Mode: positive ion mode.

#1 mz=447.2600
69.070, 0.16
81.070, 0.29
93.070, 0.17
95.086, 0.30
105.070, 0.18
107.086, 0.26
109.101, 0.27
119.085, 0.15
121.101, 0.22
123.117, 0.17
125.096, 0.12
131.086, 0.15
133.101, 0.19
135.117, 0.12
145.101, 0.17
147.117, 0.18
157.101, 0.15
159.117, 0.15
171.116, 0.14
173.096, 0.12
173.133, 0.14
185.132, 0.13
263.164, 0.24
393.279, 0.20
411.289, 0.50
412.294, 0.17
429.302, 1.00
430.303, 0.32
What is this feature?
Fragments with one fitting formula: 173.133 C13H17+, 159.117 C12H15+, 157.101 C12H13+, 147.117 C11H15+, 145.101 C11H13+, 135.117 C10H15+, 133.101 C10H13+, 131.086 C10H11+, 123.117 C9H15+, 121.101 C9H13+, 119.085 C9H11+, 109.101 C8H13+, 107.086 C8H11+, 105.070 C8H9+, 95.086 C7H11+, 93.070 C7H9+, 81.070 C6H9+, 69.070 C5H9+. Observed at 222 s.

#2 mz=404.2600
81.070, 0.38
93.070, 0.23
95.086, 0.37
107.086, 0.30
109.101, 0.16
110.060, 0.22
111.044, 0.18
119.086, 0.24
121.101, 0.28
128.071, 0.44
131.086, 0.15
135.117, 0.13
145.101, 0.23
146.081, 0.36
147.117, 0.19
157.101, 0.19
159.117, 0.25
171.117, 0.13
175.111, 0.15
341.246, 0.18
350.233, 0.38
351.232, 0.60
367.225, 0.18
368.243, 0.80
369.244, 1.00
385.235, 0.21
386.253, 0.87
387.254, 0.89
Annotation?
Fragments with one fitting formula: 171.117 C13H15+, 159.117 C12H15+, 157.101 C12H13+, 147.117 C11H15+, 146.081 C6H12NO3+, 145.101 C11H13+, 135.117 C10H15+, 131.086 C10H11+, 121.101 C9H13+, 119.086 C9H11+, 109.101 C8H13+, 107.086 C8H11+, 95.086 C7H11+, 93.070 C7H9+, 81.070 C6H9+. Observed at 221 s.

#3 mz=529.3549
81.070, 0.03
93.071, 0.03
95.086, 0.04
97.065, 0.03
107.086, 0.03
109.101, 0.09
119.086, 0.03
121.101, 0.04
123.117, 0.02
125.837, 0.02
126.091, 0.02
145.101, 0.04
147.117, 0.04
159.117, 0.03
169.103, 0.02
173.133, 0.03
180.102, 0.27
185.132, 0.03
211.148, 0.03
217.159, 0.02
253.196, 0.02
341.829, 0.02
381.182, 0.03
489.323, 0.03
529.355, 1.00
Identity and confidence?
Fragments with one fitting formula: 173.133 C13H17+, 159.117 C12H15+, 147.117 C11H15+, 145.101 C11H13+, 123.117 C9H15+, 121.101 C9H13+, 119.086 C9H11+, 109.101 C8H13+, 107.086 C8H11+, 95.086 C7H11+, 93.071 C7H9+, 81.070 C6H9+. Observed at 219 s.

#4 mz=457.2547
81.070, 0.01 C6H9+
93.070, 0.01 C7H9+
95.086, 0.01 C7H11+
105.070, 0.01
107.086, 0.02 C8H11+
109.101, 0.02 C8H13+
119.085, 0.01
121.101, 0.01 C9H13+
131.085, 0.01
135.117, 0.01
147.117, 0.01
157.102, 0.01
159.117, 0.01
166.086, 0.04
180.102, 0.01
439.245, 0.25 C25H36NaO5+ (loss of H2O)
440.248, 0.08
457.256, 1.00 precursor
What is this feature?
C25H38NaO6+; most likely C25H38O6 as [M+Na]+. No structure assigned. Likely class: Prenol lipids. Observed at 215 s.

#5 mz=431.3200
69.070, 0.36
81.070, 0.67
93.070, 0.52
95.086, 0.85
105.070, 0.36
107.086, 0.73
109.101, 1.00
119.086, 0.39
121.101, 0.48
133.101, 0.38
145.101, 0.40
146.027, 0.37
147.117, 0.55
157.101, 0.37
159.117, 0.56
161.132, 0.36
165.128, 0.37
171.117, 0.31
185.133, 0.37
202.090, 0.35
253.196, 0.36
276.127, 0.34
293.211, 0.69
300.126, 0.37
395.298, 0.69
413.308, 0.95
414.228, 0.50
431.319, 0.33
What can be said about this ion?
Neutral losses: H2O to 413.308, 2 H2O to 395.298. Fragments with one fitting formula: 171.117 C13H15+, 161.132 C12H17+, 159.117 C12H15+, 157.101 C12H13+, 147.117 C11H15+, 145.101 C11H13+, 133.101 C10H13+, 121.101 C9H13+, 119.086 C9H11+, 109.101 C8H13+, 107.086 C8H11+, 105.070 C8H9+, 95.086 C7H11+, 93.070 C7H9+, 81.070 C6H9+, 69.070 C5H9+. Observed at 215 s.

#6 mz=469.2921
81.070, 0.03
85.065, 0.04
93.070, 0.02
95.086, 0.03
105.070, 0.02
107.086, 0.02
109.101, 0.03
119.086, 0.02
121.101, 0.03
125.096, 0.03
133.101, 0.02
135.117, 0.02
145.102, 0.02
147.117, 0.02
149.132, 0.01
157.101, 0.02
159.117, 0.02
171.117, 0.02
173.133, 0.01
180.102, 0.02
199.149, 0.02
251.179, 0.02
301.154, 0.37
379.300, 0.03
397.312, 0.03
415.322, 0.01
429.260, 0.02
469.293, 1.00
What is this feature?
The ion is C27H42NaO5+. This scan alone may not settle the call. Observed at 219 s.

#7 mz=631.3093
132.042, 0.15 C6H7NNaO+
146.058, 0.06 C7H9NNaO+
180.102, 0.11 C10H14NO2+
202.084, 0.58 C10H13NNaO2+
203.087, 0.09
204.063, 0.26 C9H11NNaO3+
205.070, 0.12
206.079, 0.09
325.153, 0.27
326.155, 0.06
327.131, 0.16
328.135, 0.13
329.147, 1.00
330.150, 0.14
631.312, 0.04 precursor
Identity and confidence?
Tentative composition C33H44N4NaO7+. Observed at 215 s.
Structure candidates for C33H44N4O7 [M+Na]+, most likely first: CCC1=C(C)C(Cc2[nH]c(Cc3[nH]c(CC4NC(=O)C(C)=C4CCO)c(C)c3CCC(=O)O)c(CCC(=O)O)c2C)NC1=O, p=25%; other, p=75%

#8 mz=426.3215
81.070, 0.14 C6H9+
93.070, 0.08 C7H9+
95.086, 0.12 C7H11+
105.070, 0.08 C8H9+
107.086, 0.13 C8H11+
109.101, 0.10 C8H13+
119.085, 0.08 C9H11+
121.101, 0.12 C9H13+
131.086, 0.07 C10H11+
133.101, 0.12 C10H13+
135.117, 0.07 C10H15+
145.101, 0.07 C11H13+
147.117, 0.11 C11H15+
157.101, 0.07 C12H13+
159.117, 0.18 C12H15+
161.132, 0.13 C12H17+
173.133, 0.07 C13H17+
175.148, 0.07 C13H19+
185.133, 0.07 C14H17+
199.148, 0.08 C15H19+
213.164, 0.07 C16H21+
299.200, 0.06
301.215, 0.08
337.254, 0.11 C24H33O+ (loss of H11NO4)
355.263, 1.00 C24H35O2+ (loss of H9NO3)
356.267, 0.28
373.274, 0.43 C24H37O3+ (loss of 2 H2O + NH3)
374.278, 0.12
Best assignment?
Likely Muricholic acid, CC(CCC(=O)O)C1CCC2C3C(O)C(O)C4CC(O)CCC4(C)C3CCC12C (C24H40O5, [M+NH4]+). Likely class: Steroids and steroid derivatives. Observed at 224 s.
Structure candidates for C24H40O5 [M+NH4]+, most likely first: Muricholic acid, CC(CCC(=O)O)C1CCC2C3C(O)C(O)C4CC(O)CCC4(C)C3CCC12C, p=72%; CC(CCC(=O)O)C1CCC2C3C(O)CC4CC(O)CCC4(C)C3C(O)CC12C, p=5%; other, p=23%

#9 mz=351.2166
81.070, 0.38 C6H9+
95.086, 0.41 C7H11+
105.070, 0.23 C8H9+
107.085, 0.27 C8H11+
109.101, 0.40 C8H13+
119.086, 0.27 C9H11+
121.101, 0.25 C9H13+
133.101, 0.29 C10H13+
145.101, 0.26 C11H13+
147.117, 0.44 C11H15+
159.117, 0.33 C12H15+
209.117, 0.23 C12H17O3+
211.149, 0.32
213.164, 0.24 C16H21+
241.195, 0.24 C18H25+
269.190, 0.65 C19H25O+ (loss of CH6O4)
271.206, 0.26 C19H27O+ (loss of CH4O4)
287.200, 1.00 C19H27O2+ (loss of CH2O2 + H2O)
288.203, 0.25
289.215, 0.25 C19H29O2+ (loss of CH2O3)
297.221, 0.28
305.210, 0.27 C19H29O3+ (loss of CH2O2)
315.195, 0.36 C20H27O3+ (loss of 2 H2O)
315.232, 0.36
317.211, 0.30
333.206, 0.40 C20H29O4+ (loss of H2O)
333.243, 0.69
351.215, 0.59 precursor
Annotation?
Tentative composition C20H31O5+. This scan alone may not settle the call. Observed at 216 s.

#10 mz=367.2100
81.070, 0.10 C6H9+
95.086, 0.12 C7H11+
107.086, 0.14 C8H11+
109.101, 0.32 C8H13+
121.101, 0.12 C9H13+
145.101, 0.11 C11H13+
147.117, 0.12 C11H15+
149.096, 0.12 C10H13O+
159.117, 0.14 C12H15+
169.101, 0.13 C13H13+
171.117, 0.20 C13H15+
180.102, 0.16
189.127, 0.11 C13H17O+
217.123, 0.11 C14H17O2+
239.179, 0.15 C18H23+
257.190, 0.60 C18H25O+
258.193, 0.15
269.190, 0.25 C19H25O+ (loss of CH6O5)
275.200, 0.26 C18H27O2+ (loss of C2H4O4)
285.184, 0.27 C19H25O2+ (loss of CH6O4)
287.200, 0.26 C19H27O2+ (loss of CH4O4)
303.195, 0.40 C19H27O3+ (loss of CH2O2 + H2O)
313.215, 0.13
315.195, 0.19
331.190, 0.14 C20H27O4+ (loss of 2 H2O)
333.206, 0.10
349.200, 0.15 C20H29O5+ (loss of H2O)
367.209, 1.00 precursor
Best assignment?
C20H31O6+; most likely C20H30O6 as [M+H]+. No structure assigned. Observed at 221 s.

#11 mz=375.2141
81.070, 0.05 C6H9+
93.070, 0.03 C7H9+
95.086, 0.04 C7H11+
107.086, 0.04 C8H11+
109.101, 0.03 C8H13+
119.086, 0.03 C9H11+
121.101, 0.04 C9H13+
123.117, 0.02 C9H15+
131.086, 0.02 C10H11+
133.101, 0.03 C10H13+
135.117, 0.03 C10H15+
139.075, 0.02 C8H11O2+
145.101, 0.03 C11H13+
147.117, 0.05 C11H15+
151.076, 0.02 C9H11O2+
159.117, 0.03 C12H15+
161.133, 0.03 C12H17+
173.133, 0.02 C13H17+
213.163, 0.02 C16H21+
255.211, 0.06 C19H27+
269.189, 0.03
273.222, 0.04 C19H29O+
287.200, 0.05
333.242, 0.02
339.194, 0.06
357.204, 0.22 C20H30NaO4+ (loss of H2O)
358.206, 0.05
375.214, 1.00 precursor
Identity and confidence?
Tentative composition C20H32NaO5+. Observed at 217 s.
Structure candidates for C20H32O5 [M+Na]+, most likely first: Thromboxane A2, CCCCCC(O)C=CC1OC2CC(O2)C1CC=CCCCC(=O)O, p=25%; Levuglandin D2, CCCCCC(O)C=CC(C(C)=O)C(C=O)CC=CCCCC(=O)O, p=5%; other, p=70%

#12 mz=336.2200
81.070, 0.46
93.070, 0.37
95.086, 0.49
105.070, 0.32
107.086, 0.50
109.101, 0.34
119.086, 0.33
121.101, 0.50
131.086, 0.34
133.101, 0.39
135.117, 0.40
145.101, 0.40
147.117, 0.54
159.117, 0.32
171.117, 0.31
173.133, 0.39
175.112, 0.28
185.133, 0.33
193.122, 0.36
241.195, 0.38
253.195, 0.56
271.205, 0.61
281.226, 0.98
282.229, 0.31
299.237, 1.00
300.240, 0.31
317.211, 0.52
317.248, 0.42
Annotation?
Fragments with one fitting formula: 173.133 C13H17+, 171.117 C13H15+, 159.117 C12H15+, 147.117 C11H15+, 145.101 C11H13+, 135.117 C10H15+, 133.101 C10H13+, 131.086 C10H11+, 121.101 C9H13+, 119.086 C9H11+, 109.101 C8H13+, 107.086 C8H11+, 105.070 C8H9+, 95.086 C7H11+, 93.070 C7H9+, 81.070 C6H9+. Observed at 219 s.

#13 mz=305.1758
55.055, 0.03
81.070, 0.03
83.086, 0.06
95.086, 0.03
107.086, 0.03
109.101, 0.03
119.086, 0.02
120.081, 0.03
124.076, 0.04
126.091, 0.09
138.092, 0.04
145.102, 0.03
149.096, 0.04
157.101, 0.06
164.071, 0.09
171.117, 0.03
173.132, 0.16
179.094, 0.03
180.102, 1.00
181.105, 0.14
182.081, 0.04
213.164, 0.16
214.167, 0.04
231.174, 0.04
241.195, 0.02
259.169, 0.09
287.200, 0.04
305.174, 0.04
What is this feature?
The ion is C18H25O4+. This scan alone may not settle the call. Much of the strong signal is not assigned to this ion. Observed at 219 s.

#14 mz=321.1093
55.055, 0.06 C4H7+
81.070, 0.10 C6H9+
83.049, 0.06 C5H7O+
83.086, 0.07 C6H11+
93.070, 0.07 C7H9+
95.086, 0.14 C7H11+
105.070, 0.06 C8H9+
107.086, 0.13 C8H11+
109.101, 0.12 C8H13+
119.085, 0.06 C9H11+
121.101, 0.13 C9H13+
125.096, 0.09 C8H13O+
127.075, 0.07 C7H11O2+
131.086, 0.06 C10H11+
133.101, 0.09 C10H13+
145.101, 0.09 C11H13+
147.117, 0.11 C11H15+
149.096, 0.10 C10H13O+
159.116, 0.09 C12H15+
173.132, 0.07
175.112, 0.08 C12H15O+
187.148, 0.06
239.179, 0.07
257.190, 0.31
261.148, 0.06
275.201, 0.17
303.194, 0.15
321.109, 1.00 precursor
Best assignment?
The ion is C18H18NaO4+. This ion alone may not settle the call. Observed at 221 s.

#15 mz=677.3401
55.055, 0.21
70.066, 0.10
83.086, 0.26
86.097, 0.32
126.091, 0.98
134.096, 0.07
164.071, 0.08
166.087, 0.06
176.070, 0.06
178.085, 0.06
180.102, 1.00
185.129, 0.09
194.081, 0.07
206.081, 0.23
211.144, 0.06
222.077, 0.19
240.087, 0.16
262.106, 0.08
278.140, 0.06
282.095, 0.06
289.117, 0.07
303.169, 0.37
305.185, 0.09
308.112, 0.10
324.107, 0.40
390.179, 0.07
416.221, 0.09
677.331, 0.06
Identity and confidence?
Fragments with one fitting formula: 134.096 C9H12N+, 86.097 C5H12N+, 83.086 C6H11+, 70.066 C4H8N+, 55.055 C4H7+. Possible markers: 86.097 (leucine or isoleucine immonium). Observed at 216 s.

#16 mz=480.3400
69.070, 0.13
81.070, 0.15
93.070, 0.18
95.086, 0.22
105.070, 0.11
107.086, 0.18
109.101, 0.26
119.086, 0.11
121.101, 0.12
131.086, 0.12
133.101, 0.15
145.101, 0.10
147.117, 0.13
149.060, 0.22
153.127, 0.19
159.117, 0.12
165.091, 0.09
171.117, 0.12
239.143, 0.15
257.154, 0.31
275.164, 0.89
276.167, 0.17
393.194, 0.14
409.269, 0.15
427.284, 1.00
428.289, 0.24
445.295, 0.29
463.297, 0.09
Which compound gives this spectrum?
Fragments with one fitting formula: 171.117 C13H15+, 159.117 C12H15+, 147.117 C11H15+, 145.101 C11H13+, 133.101 C10H13+, 131.086 C10H11+, 121.101 C9H13+, 119.086 C9H11+, 109.101 C8H13+, 107.086 C8H11+, 105.070 C8H9+, 95.086 C7H11+, 93.070 C7H9+, 81.070 C6H9+, 69.070 C5H9+. Observed at 219 s.

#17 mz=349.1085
81.070, 0.09 C6H9+
85.065, 0.10 C5H9O+
93.070, 0.07 C7H9+
95.085, 0.08 C7H11+
105.070, 0.08 C8H9+
107.085, 0.08 C8H11+
109.101, 0.08 C8H13+
119.086, 0.06 C9H11+
121.101, 0.11 C9H13+
133.101, 0.07 C10H13+
135.117, 0.06 C10H15+
145.101, 0.08 C11H13+
147.117, 0.08 C11H15+
171.117, 0.06 C13H15+
199.148, 0.06 C15H19+
211.148, 0.07
239.180, 0.07
267.174, 0.09
269.115, 0.12 C15H18NaO3+ (loss of CH4O2S)
269.155, 0.05
284.208, 0.09
285.184, 0.22
295.203, 0.08
303.196, 0.10
313.216, 0.11
331.190, 0.20
331.227, 0.06
349.108, 1.00 precursor
Which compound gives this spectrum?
C16H22NaO5S+; most likely C16H22O5S as [M+Na]+. No structure assigned. Observed at 214 s.

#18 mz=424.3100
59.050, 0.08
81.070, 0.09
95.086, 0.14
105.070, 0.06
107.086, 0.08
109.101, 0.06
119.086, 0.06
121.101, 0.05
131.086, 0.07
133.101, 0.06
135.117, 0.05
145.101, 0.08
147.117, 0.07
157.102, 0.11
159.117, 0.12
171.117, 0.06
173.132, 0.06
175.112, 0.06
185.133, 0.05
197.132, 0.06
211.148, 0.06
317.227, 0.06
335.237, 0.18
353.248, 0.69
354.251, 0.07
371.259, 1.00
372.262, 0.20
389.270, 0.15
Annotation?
Fragments with one fitting formula: 173.132 C13H17+, 171.117 C13H15+, 159.117 C12H15+, 157.102 C12H13+, 147.117 C11H15+, 145.101 C11H13+, 135.117 C10H15+, 133.101 C10H13+, 131.086 C10H11+, 121.101 C9H13+, 119.086 C9H11+, 109.101 C8H13+, 107.086 C8H11+, 105.070 C8H9+, 95.086 C7H11+, 81.070 C6H9+, 59.050 C3H7O+. Observed at 218 s.

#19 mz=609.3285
124.076, 0.09 C7H10NO+
139.039, 0.02
164.071, 0.05 C9H10NO2+
165.019, 0.02
168.065, 0.03
168.102, 0.04 C9H14NO2+
180.102, 1.00 C10H14NO2+
181.106, 0.10
182.081, 0.04 C9H12NO3+
183.029, 0.02
287.137, 0.04
301.155, 0.03
303.170, 0.26 C17H23N2O3+
304.174, 0.05
317.066, 0.03
317.150, 0.02
347.160, 0.14 C18H23N2O5+
348.164, 0.03
484.246, 0.08
Best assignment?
C33H45N4O7+; most likely C33H44N4O7 as [M+H]+. No structure assigned. Likely class: Tetrapyrroles and derivatives. Observed at 221 s.
Structure candidates for C33H44N4O7 [M+H]+, most likely first: CCC1=C(C)C(Cc2[nH]c(Cc3[nH]c(CC4NC(=O)C(C)=C4CCO)c(C)c3CCC(=O)O)c(CCC(=O)O)c2C)NC1=O, p=30%; CC=C1C(=O)NC(Cc2[nH]c(Cc3[nH]c(=CC4NC(=O)C(C)C4CC)c(=CO)c3CCC(=O)O)c(CCC(=O)O)c2C)C1C, p=4%; CCC1C(=O)NC(Cc2[nH]c(Cc3[nH]c(C=C4NC(=O)C(C)C4CC)c(C)c3CCC(=O)O)c(CCC(=O)O)c2C)C1=CO, p=4%; other, p=62%

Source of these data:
Sample origin: Rattus norvegicus
Mass spectrometer: Q Exactive
Run details: material: feces
Study: ONR RatStudy
